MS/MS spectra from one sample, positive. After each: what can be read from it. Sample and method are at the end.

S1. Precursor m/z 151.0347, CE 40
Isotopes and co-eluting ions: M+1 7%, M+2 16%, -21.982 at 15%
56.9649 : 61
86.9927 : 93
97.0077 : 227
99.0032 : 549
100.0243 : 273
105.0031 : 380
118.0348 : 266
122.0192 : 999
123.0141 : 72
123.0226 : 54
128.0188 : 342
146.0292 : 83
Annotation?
Probably not a sample metabolite as such: magnesium adduct ion, MgC5H7N2O2+. Estimated probability 0.52. RT 363 s.

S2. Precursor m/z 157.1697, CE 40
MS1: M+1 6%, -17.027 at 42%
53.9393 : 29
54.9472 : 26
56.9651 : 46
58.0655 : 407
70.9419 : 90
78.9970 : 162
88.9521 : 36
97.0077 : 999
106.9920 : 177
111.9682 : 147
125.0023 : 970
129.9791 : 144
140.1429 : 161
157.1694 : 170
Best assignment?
The ion is C9H21N2+. Much of the strong signal is not assigned to this ion. RT 362 s.

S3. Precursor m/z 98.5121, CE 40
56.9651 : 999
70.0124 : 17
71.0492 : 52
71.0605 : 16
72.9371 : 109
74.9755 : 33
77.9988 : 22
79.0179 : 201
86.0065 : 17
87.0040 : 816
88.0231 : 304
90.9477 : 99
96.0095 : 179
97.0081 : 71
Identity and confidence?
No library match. No confident formula. RT 355 s.

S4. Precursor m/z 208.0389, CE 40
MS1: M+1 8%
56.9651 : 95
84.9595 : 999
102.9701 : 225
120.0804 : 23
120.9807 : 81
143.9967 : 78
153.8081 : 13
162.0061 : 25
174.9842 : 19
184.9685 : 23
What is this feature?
Reads as inorganic or metal-containing ion. Estimated probability 0.80. RT 383 s.

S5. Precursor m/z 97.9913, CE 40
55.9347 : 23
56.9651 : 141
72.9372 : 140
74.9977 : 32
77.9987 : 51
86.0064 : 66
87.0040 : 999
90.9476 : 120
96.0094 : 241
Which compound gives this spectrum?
Reads as inorganic or metal-containing ion. This scan alone may not settle the call. Estimated probability 0.78. The spectrum may be mixed. RT 362 s.

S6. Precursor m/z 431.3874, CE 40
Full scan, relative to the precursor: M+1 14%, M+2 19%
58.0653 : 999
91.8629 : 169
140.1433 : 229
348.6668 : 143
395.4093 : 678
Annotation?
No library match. No confident formula. RT 383 s.

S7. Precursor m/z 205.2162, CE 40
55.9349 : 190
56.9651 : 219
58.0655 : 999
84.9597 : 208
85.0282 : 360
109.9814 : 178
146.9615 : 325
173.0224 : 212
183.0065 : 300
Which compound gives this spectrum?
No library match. No confident formula. RT 362 s.

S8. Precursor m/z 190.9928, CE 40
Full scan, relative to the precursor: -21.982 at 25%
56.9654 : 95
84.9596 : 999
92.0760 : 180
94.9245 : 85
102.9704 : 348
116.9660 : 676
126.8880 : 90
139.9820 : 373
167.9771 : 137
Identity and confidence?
Reads as inorganic or metal-containing ion. Estimated probability 0.80. RT 352 s.

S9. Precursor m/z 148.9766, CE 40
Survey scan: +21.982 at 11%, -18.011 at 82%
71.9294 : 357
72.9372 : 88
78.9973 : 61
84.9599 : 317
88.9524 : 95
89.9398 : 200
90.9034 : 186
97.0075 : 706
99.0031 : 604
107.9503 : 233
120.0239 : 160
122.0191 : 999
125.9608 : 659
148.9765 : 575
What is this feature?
Reads as inorganic or metal-containing ion. Estimated probability 0.80. RT 364 s.

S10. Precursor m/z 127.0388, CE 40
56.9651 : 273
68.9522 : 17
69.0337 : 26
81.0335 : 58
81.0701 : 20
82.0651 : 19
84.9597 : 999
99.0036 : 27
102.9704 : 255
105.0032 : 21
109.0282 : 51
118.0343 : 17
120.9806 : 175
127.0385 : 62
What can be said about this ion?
Tentative composition C6H7O3+. Much of the strong signal is not assigned to this ion. The spectrum may be mixed. RT 365 s.

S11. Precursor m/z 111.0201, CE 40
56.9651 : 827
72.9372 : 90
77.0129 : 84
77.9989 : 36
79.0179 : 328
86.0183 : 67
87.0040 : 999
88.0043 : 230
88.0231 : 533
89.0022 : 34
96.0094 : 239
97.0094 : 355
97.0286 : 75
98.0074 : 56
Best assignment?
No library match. No confident formula. The spectrum may be mixed. RT 378 s.

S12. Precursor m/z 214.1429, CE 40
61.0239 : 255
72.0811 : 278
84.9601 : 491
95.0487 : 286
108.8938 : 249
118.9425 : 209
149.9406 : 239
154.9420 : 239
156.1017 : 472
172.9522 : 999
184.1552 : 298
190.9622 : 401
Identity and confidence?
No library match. No confident formula. The spectrum may be mixed. RT 352 s.

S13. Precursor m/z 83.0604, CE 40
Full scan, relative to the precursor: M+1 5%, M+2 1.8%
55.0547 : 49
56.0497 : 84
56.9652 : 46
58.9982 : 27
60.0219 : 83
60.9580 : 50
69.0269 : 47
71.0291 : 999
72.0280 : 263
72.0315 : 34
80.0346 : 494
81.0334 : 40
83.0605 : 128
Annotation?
C4H7N2+; most likely C4H6N2 as [M+H]+. No structure assigned. Much of the strong signal is not assigned to this ion. RT 355 s.

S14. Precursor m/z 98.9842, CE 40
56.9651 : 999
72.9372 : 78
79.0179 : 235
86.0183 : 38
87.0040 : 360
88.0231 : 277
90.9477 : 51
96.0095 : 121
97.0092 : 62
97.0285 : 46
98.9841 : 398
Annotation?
Tentative composition C2H4KO2+. Much of the strong signal is not assigned to this ion. The spectrum may be mixed. RT 360 s.

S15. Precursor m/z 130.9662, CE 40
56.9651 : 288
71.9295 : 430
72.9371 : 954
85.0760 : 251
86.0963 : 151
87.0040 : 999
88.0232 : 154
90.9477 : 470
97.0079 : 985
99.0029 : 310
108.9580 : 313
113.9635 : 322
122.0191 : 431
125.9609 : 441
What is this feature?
Probably not a sample metabolite as such: iron adduct ion, FeC2H5NO2+. Estimated probability 0.97. The spectrum may be mixed. RT 365 s.

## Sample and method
Source: Canis lupus familiaris
Mass spectrometer: Thermo Q Exactive Orbitrap
This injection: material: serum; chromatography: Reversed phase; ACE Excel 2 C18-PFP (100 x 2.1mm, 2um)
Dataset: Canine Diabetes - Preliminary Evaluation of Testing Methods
